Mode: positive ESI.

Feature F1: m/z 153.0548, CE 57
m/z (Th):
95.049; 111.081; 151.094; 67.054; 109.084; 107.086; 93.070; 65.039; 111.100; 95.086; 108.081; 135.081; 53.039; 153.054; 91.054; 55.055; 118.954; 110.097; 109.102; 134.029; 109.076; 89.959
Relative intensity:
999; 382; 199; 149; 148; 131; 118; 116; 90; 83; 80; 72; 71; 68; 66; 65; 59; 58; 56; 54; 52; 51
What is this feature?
Ion C8H9O3+, likely [M+H]+ of C8H8O3; structure open. Estimated probability 0.89. tR 1.1 min.
Peak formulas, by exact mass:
m/z 53.039 C4H5+ (C4H4O3 lost)
m/z 55.055 C4H7+ (C4H2O3 lost)
m/z 65.039 C5H5+ (C3H4O3 lost)
m/z 67.054 C5H7+ (C3H2O3 lost)
m/z 91.054 C7H7+ (CH2O3 lost)
m/z 95.049 C6H7O+ (C2H2O2 lost)
m/z 153.054 precursor

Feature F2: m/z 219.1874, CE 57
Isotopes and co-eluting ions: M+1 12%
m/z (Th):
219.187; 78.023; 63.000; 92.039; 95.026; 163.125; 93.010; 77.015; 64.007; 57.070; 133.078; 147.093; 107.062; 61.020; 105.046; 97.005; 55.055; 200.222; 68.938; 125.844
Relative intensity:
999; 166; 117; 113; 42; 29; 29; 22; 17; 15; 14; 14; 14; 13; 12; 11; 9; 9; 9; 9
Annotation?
[M+H]+ of C12H27OP, probably Tributylphosphine oxide, CCCCP(=O)(CCCC)CCCC. Estimated probability 0.81. tR 1.1 min.
Peak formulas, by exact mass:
m/z 63.000 CH4OP+ (C11H24 lost)
m/z 77.015 C2H6OP+ (C10H22 lost)
m/z 105.046 C4H10OP+ (C8H18 lost)
m/z 107.062 C4H12OP+ (C8H16 lost)
m/z 133.078 C6H14OP+ (C6H14 lost)
m/z 147.093 C7H16OP+ (C5H12 lost)
m/z 163.125 C8H20OP+ (*P(=O)(CCCC)CCCC)
m/z 219.187 precursor
Candidates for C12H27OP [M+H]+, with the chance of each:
Tributylphosphine oxide, CCCCP(=O)(CCCC)CCCC 81%
none of these 19%

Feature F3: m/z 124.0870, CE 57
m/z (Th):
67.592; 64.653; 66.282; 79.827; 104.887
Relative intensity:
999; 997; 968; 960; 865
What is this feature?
Composition C6H10N3+; not identified further. This scan alone may not settle the call. Much of the strong signal is not assigned to this ion. tR 1.0 min.

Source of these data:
Organism listed for the study: Eggerthella lenta
Acquired on: Thermo Q Exactive HF hybrid Orbitrap
Sample metadata: strain: c; time point: TP3; chromatography: HILIC; ACQUITY UPLC BEH Amide (150 x 2.1mm,1.7um); material: Bacterial culture supernatant; time: 44
Dataset: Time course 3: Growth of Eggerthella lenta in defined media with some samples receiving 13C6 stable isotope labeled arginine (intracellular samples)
